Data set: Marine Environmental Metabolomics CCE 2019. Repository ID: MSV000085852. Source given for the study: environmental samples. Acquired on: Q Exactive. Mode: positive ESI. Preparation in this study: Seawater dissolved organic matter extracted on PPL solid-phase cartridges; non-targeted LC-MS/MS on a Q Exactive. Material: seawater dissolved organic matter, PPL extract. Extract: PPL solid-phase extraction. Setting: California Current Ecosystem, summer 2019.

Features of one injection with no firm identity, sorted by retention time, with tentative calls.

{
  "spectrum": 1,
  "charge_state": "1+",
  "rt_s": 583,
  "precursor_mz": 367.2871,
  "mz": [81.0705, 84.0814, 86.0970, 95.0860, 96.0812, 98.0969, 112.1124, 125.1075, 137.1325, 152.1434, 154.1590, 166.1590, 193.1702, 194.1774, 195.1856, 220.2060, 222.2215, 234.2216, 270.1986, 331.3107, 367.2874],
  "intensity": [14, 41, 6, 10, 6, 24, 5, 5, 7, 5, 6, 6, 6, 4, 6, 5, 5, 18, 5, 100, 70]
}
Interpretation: Mass differences fit HCl to 331.3107. By mass alone: 137.1325 C10H17+, 98.0969 C6H12N+, 96.0812 C6H10N+, 95.0860 C7H11+, 86.0970 C5H12N+, 84.0814 C5H10N+, 81.0705 C6H9+. Often a marker: 84.0814 (lysine or pipecolate immonium); isomers are possible. No formula scored well. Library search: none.

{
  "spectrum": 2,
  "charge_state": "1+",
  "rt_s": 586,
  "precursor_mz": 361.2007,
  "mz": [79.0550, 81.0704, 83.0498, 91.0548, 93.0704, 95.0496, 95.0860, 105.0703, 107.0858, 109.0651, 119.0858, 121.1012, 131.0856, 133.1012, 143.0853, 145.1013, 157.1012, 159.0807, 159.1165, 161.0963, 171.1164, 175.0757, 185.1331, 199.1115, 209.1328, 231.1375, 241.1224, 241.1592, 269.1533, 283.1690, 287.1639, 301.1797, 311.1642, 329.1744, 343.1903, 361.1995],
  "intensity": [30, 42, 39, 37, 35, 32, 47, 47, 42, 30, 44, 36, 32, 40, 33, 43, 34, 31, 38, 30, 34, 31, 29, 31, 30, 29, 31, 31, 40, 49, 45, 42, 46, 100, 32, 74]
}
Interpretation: Composition C21H29O5+; not identified further.
Peak assignments: m/z 79.0550 C6H7+; m/z 81.0704 C6H9+; m/z 83.0498 C5H7O+; m/z 91.0548 C7H7+; m/z 93.0704 C7H9+; m/z 95.0496 C6H7O+; m/z 95.0860 C7H11+; m/z 105.0703 C8H9+; m/z 107.0858 C8H11+; m/z 109.0651 C7H9O+; m/z 119.0858 C9H11+; m/z 121.1012 C9H13+; m/z 131.0856 C10H11+; m/z 143.0853 C11H11+; m/z 157.1012 C12H13+; m/z 159.0807 C11H11O+; m/z 159.1165 C12H15+; m/z 161.0963 C11H13O+; m/z 171.1164 C13H15+ (C8H14O5 lost); m/z 175.0757 C11H11O2+ (C10H18O3 lost); m/z 185.1331 C14H17+ (C7H12O5 lost); m/z 199.1115 C14H15O+ (C7H14O4 lost); m/z 209.1328 C16H17+ (C5H12O5 lost); m/z 241.1224 C16H17O2+ (C5H12O3 lost); m/z 241.1592 C17H21O+ (C4H8O4 lost); m/z 361.1995 C21H29O5+ (precursor)

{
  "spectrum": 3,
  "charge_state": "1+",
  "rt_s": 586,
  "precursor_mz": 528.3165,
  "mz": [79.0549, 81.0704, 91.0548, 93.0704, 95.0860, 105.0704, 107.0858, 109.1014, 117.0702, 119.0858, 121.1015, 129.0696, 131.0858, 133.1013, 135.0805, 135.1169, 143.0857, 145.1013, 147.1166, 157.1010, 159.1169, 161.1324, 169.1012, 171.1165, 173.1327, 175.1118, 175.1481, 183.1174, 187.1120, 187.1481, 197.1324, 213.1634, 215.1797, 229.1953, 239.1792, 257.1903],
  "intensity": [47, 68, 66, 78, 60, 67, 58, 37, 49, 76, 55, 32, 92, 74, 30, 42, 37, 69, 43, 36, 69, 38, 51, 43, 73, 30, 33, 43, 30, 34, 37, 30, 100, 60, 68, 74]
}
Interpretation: Tentative composition C27H46NO9+.
Peak assignments: m/z 79.0549 C6H7+; m/z 81.0704 C6H9+; m/z 91.0548 C7H7+; m/z 93.0704 C7H9+; m/z 95.0860 C7H11+; m/z 105.0704 C8H9+; m/z 107.0858 C8H11+; m/z 109.1014 C8H13+; m/z 117.0702 C9H9+; m/z 119.0858 C9H11+; m/z 121.1015 C9H13+; m/z 129.0696 C10H9+; m/z 131.0858 C10H11+; m/z 135.0805 C9H11O+; m/z 135.1169 C10H15+; m/z 143.0857 C11H11+; m/z 147.1166 C11H15+; m/z 157.1010 C12H13+; m/z 159.1169 C12H15+; m/z 161.1324 C12H17+; m/z 169.1012 C13H13+; m/z 171.1165 C13H15+; m/z 173.1327 C13H17+; m/z 175.1118 C12H15O+; m/z 175.1481 C13H19+; m/z 183.1174 C14H15+; m/z 187.1120 C13H15O+; m/z 187.1481 C14H19+; m/z 197.1324 C15H17+; m/z 215.1797 C16H23+; m/z 229.1953 C17H25+; m/z 257.1903 C18H25O+

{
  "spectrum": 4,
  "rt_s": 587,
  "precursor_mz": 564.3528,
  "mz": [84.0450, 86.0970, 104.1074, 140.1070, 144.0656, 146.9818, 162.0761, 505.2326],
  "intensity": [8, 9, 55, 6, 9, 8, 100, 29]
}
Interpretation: Tentative composition C31H50NO8+. This scan alone may not settle the call.
Peak assignments: m/z 84.0450 C4H6NO+; m/z 86.0970 C5H12N+; m/z 104.1074 C5H14NO+; m/z 140.1070 C8H14NO+; m/z 144.0656 C6H10NO3+; m/z 162.0761 C6H12NO4+

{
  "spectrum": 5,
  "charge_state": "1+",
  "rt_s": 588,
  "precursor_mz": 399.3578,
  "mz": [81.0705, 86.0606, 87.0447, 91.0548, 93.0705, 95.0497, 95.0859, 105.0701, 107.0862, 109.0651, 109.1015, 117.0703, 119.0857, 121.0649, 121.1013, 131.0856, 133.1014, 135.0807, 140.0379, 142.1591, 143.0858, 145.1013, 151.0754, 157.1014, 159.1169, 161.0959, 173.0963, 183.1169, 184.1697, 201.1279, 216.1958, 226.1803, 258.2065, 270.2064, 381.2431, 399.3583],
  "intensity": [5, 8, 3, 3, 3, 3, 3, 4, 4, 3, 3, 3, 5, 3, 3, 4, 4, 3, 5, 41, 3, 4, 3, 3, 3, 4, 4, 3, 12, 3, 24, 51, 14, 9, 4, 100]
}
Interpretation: Likely formula C23H46N2O3 ([M+H]+, ion C23H47N2O3+).
Peak assignments: m/z 81.0705 C6H9+; m/z 86.0606 C4H8NO+; m/z 87.0447 C4H7O2+; m/z 91.0548 C7H7+; m/z 93.0705 C7H9+; m/z 95.0497 C6H7O+; m/z 95.0859 C7H11+; m/z 105.0701 C8H9+; m/z 107.0862 C8H11+; m/z 109.0651 C7H9O+; m/z 109.1015 C8H13+; m/z 117.0703 C9H9+; m/z 119.0857 C9H11+; m/z 121.0649 C8H9O+; m/z 121.1013 C9H13+; m/z 131.0856 C10H11+; m/z 135.0807 C9H11O+; m/z 142.1591 C9H20N+; m/z 143.0858 C11H11+; m/z 151.0754 C9H11O2+; m/z 157.1014 C12H13+; m/z 159.1169 C12H15+; m/z 161.0959 C11H13O+; m/z 173.0963 C12H13O+; m/z 183.1169 C14H15+; m/z 184.1697 C11H22NO+; m/z 201.1279 C14H17O+ (C9H30N2O2 lost); m/z 216.1958 C12H26NO2+ (C11H21NO lost); m/z 226.1803 C13H24NO2+ (C10H23NO lost); m/z 258.2065 C14H28NO3+ (C9H19N lost); m/z 270.2064 C15H28NO3+ (C8H19N lost); m/z 399.3583 C23H47N2O3+ (precursor)

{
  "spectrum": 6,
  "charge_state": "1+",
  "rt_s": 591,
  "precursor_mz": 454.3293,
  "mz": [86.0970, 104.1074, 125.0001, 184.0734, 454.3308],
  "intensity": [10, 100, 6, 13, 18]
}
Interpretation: Likely the lipid LPC O-14:0 (C22H48NO6P, [M+H]+).
Peak assignments: m/z 86.0970 C5H12N+; m/z 104.1074 C5H14NO+; m/z 125.0001 C2H6O4P+; m/z 184.0734 C5H15NO4P+; m/z 454.3308 C22H49NO6P+ (precursor)

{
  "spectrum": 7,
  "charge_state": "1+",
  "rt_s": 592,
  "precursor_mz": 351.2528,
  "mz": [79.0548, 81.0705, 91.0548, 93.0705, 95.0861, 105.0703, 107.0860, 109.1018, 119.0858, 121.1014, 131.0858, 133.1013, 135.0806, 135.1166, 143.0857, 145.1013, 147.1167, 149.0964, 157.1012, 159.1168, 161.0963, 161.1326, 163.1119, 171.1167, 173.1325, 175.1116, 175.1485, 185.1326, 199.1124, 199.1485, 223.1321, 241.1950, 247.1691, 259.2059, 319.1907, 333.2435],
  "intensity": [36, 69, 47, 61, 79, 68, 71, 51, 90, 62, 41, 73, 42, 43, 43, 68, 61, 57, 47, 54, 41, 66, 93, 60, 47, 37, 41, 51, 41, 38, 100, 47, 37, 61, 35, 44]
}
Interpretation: Likely formula C21H34O4 ([M+H]+, ion C21H35O4+).
Peak assignments: m/z 79.0548 C6H7+; m/z 81.0705 C6H9+; m/z 91.0548 C7H7+; m/z 93.0705 C7H9+; m/z 95.0861 C7H11+; m/z 105.0703 C8H9+; m/z 107.0860 C8H11+; m/z 109.1018 C8H13+; m/z 119.0858 C9H11+; m/z 121.1014 C9H13+; m/z 131.0858 C10H11+; m/z 135.0806 C9H11O+; m/z 135.1166 C10H15+; m/z 143.0857 C11H11+; m/z 147.1167 C11H15+; m/z 149.0964 C10H13O+; m/z 157.1012 C12H13+ (C9H22O4 lost); m/z 159.1168 C12H15+ (C9H20O4 lost); m/z 161.0963 C11H13O+ (C10H22O3 lost); m/z 161.1326 C12H17+ (C9H18O4 lost); m/z 163.1119 C11H15O+ (C10H20O3 lost); m/z 171.1167 C13H15+ (C8H20O4 lost); m/z 173.1325 C13H17+ (C8H18O4 lost); m/z 175.1116 C12H15O+ (C9H20O3 lost); m/z 175.1485 C13H19+ (C8H16O4 lost); m/z 185.1326 C14H17+ (C7H18O4 lost); m/z 241.1950 C18H25+ (C3H10O4 lost); m/z 259.2059 C18H27O+ (C3H8O3 lost); m/z 333.2435 C21H33O3+ (H2O lost)

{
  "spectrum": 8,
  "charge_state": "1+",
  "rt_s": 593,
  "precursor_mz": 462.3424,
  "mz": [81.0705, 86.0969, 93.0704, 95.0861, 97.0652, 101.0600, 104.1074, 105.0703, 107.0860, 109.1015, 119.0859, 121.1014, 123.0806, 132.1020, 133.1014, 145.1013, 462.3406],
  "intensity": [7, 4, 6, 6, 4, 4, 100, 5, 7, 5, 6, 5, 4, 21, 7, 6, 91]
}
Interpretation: Tentative formulas, best first: C24H48NO7+ 0.84. Assuming C24H48NO7+: assigned ions: 123.0806 C8H11O+, 121.1014 C9H13+, 119.0859 C9H11+, 109.1015 C8H13+, 107.0860 C8H11+, 105.0703 C8H9+, 101.0600 C5H9O2+, 97.0652 C6H9O+, 95.0861 C7H11+, 93.0704 C7H9+, 81.0705 C6H9+. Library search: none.

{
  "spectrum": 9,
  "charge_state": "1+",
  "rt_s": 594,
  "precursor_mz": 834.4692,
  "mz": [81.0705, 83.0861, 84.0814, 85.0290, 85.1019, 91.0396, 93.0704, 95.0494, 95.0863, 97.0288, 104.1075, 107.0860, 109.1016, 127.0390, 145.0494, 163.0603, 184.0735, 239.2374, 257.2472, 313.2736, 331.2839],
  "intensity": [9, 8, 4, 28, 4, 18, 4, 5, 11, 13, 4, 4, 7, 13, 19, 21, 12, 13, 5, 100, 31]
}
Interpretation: Likely formula C37H68O19 ([M+NH4]+, ion C37H72NO19+).
Peak assignments: m/z 81.0705 C6H9+; m/z 83.0861 C6H11+; m/z 85.0290 C4H5O2+; m/z 85.1019 C6H13+; m/z 91.0396 C3H7O3+; m/z 93.0704 C7H9+; m/z 95.0494 C6H7O+; m/z 95.0863 C7H11+; m/z 97.0288 C5H5O2+; m/z 107.0860 C8H11+; m/z 109.1016 C8H13+; m/z 127.0390 C6H7O3+; m/z 145.0494 C6H9O4+; m/z 163.0603 C6H11O5+; m/z 184.0735 C9H12O4+•; m/z 239.2374 C16H31O+

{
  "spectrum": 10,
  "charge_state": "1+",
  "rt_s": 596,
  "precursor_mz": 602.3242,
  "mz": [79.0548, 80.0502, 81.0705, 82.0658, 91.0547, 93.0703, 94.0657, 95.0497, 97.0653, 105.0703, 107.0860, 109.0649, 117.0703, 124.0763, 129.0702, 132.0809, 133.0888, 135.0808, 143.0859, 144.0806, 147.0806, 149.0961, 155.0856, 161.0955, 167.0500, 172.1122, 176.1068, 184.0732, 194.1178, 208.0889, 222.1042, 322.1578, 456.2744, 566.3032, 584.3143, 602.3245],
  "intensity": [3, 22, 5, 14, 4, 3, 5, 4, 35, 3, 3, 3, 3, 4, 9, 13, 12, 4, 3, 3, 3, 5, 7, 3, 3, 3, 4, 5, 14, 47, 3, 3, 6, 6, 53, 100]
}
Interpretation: By mass alone: 172.1122 C12H14N+, 149.0961 C10H13O+, 147.0806 C10H11O+, 143.0859 C11H11+, 135.0808 C9H11O+, 132.0809 C9H10N+, 129.0702 C10H9+, 124.0763 C7H10NO+, 109.0649 C7H9O+, 105.0703 C8H9+, 97.0653 C6H9O+, 95.0497 C6H7O+, 94.0657 C6H8N+, 93.0703 C7H9+, 91.0547 C7H7+, 82.0658 C5H8N+, 81.0705 C6H9+, 80.0502 C5H6N+, 79.0548 C6H7+. Tentative formulas, best first: C38H45NNaO4+ 0.10. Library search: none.

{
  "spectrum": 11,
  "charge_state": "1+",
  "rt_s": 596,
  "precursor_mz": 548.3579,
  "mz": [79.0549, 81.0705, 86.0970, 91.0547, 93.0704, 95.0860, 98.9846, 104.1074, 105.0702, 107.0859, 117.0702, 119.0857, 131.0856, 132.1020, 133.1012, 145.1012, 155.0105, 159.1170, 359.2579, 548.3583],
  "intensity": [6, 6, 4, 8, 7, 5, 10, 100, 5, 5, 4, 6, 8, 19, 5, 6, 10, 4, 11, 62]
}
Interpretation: By mass alone: 132.1020 C6H14NO2+, 131.0856 C10H11+, 119.0857 C9H11+, 105.0702 C8H9+, 104.1074 C5H14NO+, 95.0860 C7H11+, 93.0704 C7H9+, 91.0547 C7H7+, 81.0705 C6H9+, 79.0549 C6H7+. Often a marker: 104.1074 (choline); isomers are possible. No formula scored well. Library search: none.

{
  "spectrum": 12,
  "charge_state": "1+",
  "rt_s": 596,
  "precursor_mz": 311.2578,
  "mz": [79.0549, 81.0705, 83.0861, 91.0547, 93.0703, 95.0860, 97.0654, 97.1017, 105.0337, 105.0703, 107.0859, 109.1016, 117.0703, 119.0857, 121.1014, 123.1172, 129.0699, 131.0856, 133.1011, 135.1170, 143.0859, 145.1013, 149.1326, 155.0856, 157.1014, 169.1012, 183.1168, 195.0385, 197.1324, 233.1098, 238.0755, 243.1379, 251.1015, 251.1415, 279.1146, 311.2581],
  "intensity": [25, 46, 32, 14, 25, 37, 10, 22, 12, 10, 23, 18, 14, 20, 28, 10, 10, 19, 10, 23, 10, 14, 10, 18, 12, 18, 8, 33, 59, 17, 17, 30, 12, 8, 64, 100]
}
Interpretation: Composition C19H35O3+; not identified further. This scan alone may not settle the call.
Peak assignments: m/z 79.0549 C6H7+; m/z 81.0705 C6H9+; m/z 83.0861 C6H11+; m/z 91.0547 C7H7+; m/z 93.0703 C7H9+; m/z 95.0860 C7H11+; m/z 97.0654 C6H9O+; m/z 97.1017 C7H13+; m/z 105.0337 C7H5O+; m/z 105.0703 C8H9+; m/z 107.0859 C8H11+; m/z 109.1016 C8H13+; m/z 117.0703 C9H9+ (C10H26O3 lost); m/z 119.0857 C9H11+ (C10H24O3 lost); m/z 121.1014 C9H13+ (C10H22O3 lost); m/z 123.1172 C9H15+ (C10H20O3 lost); m/z 129.0699 C10H9+ (C9H26O3 lost); m/z 131.0856 C10H11+ (C9H24O3 lost); m/z 135.1170 C10H15+ (C9H20O3 lost); m/z 143.0859 C11H11+ (C8H24O3 lost); m/z 149.1326 C11H17+ (C8H18O3 lost); m/z 157.1014 C12H13+ (C7H22O3 lost); m/z 311.2581 C19H35O3+ (precursor)
Structure candidates for C19H34O3 [M+H]+, most likely first: S-Methoprene, COC(C)(C)CCCC(C)CC=CC(C)=CC(=O)OC(C)C: 0.14; not listed: 0.86

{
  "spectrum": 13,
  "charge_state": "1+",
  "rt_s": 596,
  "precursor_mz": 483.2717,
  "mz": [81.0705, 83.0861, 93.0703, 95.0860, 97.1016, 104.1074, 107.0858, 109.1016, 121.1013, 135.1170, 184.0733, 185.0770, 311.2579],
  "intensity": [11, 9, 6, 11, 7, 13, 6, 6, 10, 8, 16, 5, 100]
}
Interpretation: Composition C22H44O9P+; not identified further.

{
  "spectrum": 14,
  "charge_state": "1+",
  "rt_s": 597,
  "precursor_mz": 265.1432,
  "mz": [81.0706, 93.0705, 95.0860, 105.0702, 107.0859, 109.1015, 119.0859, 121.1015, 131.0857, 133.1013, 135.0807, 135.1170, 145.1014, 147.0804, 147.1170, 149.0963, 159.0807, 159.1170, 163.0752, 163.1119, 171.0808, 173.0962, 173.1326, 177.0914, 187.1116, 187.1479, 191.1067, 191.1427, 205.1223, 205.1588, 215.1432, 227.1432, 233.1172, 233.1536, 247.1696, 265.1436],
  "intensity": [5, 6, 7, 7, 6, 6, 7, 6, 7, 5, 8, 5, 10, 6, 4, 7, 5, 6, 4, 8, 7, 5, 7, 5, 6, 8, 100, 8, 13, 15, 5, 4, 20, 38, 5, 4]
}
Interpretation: Likely formula C15H20O4 ([M+H]+, ion C15H21O4+).
Peak assignments: m/z 81.0706 C6H9+ (C9H12O4 lost); m/z 93.0705 C7H9+ (C8H12O4 lost); m/z 95.0860 C7H11+ (C8H10O4 lost); m/z 105.0702 C8H9+ (C7H12O4 lost); m/z 107.0859 C8H11+ (C7H10O4 lost); m/z 109.1015 C8H13+ (C7H8O4 lost); m/z 119.0859 C9H11+ (C6H10O4 lost); m/z 121.1015 C9H13+ (C6H8O4 lost); m/z 131.0857 C10H11+ (C5H10O4 lost); m/z 135.0807 C9H11O+ (C6H10O3 lost); m/z 135.1170 C10H15+ (C5H6O4 lost); m/z 147.0804 C10H11O+ (C5H10O3 lost); m/z 147.1170 C11H15+ (C4H6O4 lost); m/z 149.0963 C10H13O+ (C5H8O3 lost); m/z 159.0807 C11H11O+ (C4H10O3 lost); m/z 159.1170 C12H15+ (C3H6O4 lost); m/z 163.0752 C10H11O2+ (C5H10O2 lost); m/z 163.1119 C11H15O+ (C4H6O3 lost); m/z 171.0808 C12H11O+ (C3H10O3 lost); m/z 173.0962 C12H13O+ (C3H8O3 lost); m/z 173.1326 C13H17+ (C2H4O4 lost); m/z 177.0914 C11H13O2+ (C4H8O2 lost); m/z 187.1116 C13H15O+ (C2H6O3 lost); m/z 187.1479 C14H19+ (CH2O4 lost); m/z 191.1067 C12H15O2+ (C3H6O2 lost); m/z 191.1427 C13H19O+ (C2H2O3 lost); m/z 205.1223 C13H17O2+ (C2H4O2 lost); m/z 233.1172 C14H17O3+ (CH4O lost); m/z 265.1436 C15H21O4+ (precursor)

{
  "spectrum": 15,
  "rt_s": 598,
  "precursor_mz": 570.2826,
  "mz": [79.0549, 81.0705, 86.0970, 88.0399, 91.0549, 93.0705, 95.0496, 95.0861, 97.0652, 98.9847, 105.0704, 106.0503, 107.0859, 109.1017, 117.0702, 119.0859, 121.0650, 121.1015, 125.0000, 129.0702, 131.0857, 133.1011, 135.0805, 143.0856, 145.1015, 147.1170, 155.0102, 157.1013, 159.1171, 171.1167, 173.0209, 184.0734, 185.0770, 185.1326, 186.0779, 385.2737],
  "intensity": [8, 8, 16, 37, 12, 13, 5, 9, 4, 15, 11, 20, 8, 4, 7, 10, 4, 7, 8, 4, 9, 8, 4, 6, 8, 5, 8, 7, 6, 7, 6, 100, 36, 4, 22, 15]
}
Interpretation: Likely the lipid LPS 22:6 (C28H44NO9P, [M+H]+).
Peak assignments: m/z 79.0549 C6H7+; m/z 81.0705 C6H9+; m/z 86.0970 C5H12N+; m/z 88.0399 C3H6NO2+; m/z 91.0549 C7H7+; m/z 93.0705 C7H9+; m/z 95.0496 C6H7O+; m/z 95.0861 C7H11+; m/z 97.0652 C6H9O+; m/z 98.9847 H4O4P+; m/z 105.0704 C8H9+; m/z 106.0503 C3H8NO3+; m/z 107.0859 C8H11+; m/z 109.1017 C8H13+; m/z 117.0702 C9H9+; m/z 119.0859 C9H11+; m/z 121.0650 C8H9O+; m/z 121.1015 C9H13+; m/z 125.0000 C2H6O4P+; m/z 129.0702 C10H9+; m/z 131.0857 C10H11+; m/z 135.0805 C9H11O+; m/z 143.0856 C11H11+; m/z 147.1170 C11H15+; m/z 155.0102 C3H8O5P+; m/z 157.1013 C12H13+; m/z 159.1171 C12H15+; m/z 171.1167 C13H15+; m/z 173.0209 C3H10O6P+; m/z 184.0734 C5H15NO4P+; m/z 185.1326 C14H17+

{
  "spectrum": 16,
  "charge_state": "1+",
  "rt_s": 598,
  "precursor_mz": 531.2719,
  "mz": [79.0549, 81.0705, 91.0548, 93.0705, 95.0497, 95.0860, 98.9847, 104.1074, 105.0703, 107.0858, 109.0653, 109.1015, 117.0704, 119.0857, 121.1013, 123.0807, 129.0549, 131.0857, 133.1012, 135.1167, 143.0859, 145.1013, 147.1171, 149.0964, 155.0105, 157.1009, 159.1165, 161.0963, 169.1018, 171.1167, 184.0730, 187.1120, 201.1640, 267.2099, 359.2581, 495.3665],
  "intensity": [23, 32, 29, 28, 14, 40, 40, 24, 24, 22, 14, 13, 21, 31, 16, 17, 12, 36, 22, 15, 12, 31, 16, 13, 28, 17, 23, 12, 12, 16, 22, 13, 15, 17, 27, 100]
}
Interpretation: Composition C26H44O9P+; not identified further.
Peak assignments: m/z 79.0549 C6H7+; m/z 81.0705 C6H9+; m/z 91.0548 C7H7+; m/z 93.0705 C7H9+; m/z 95.0497 C6H7O+; m/z 95.0860 C7H11+; m/z 98.9847 H4O4P+; m/z 105.0703 C8H9+; m/z 107.0858 C8H11+; m/z 109.0653 C7H9O+; m/z 109.1015 C8H13+; m/z 117.0704 C9H9+; m/z 119.0857 C9H11+; m/z 121.1013 C9H13+; m/z 123.0807 C8H11O+; m/z 129.0549 C6H9O3+; m/z 131.0857 C10H11+; m/z 135.1167 C10H15+; m/z 143.0859 C11H11+; m/z 147.1171 C11H15+; m/z 149.0964 C10H13O+; m/z 155.0105 C3H8O5P+; m/z 157.1009 C12H13+; m/z 159.1165 C12H15+; m/z 161.0963 C11H13O+; m/z 169.1018 C13H13+; m/z 171.1167 C13H15+; m/z 184.0730 C9H12O4+•; m/z 187.1120 C13H15O+; m/z 201.1640 C15H21+; m/z 267.2099 C13H32O3P+
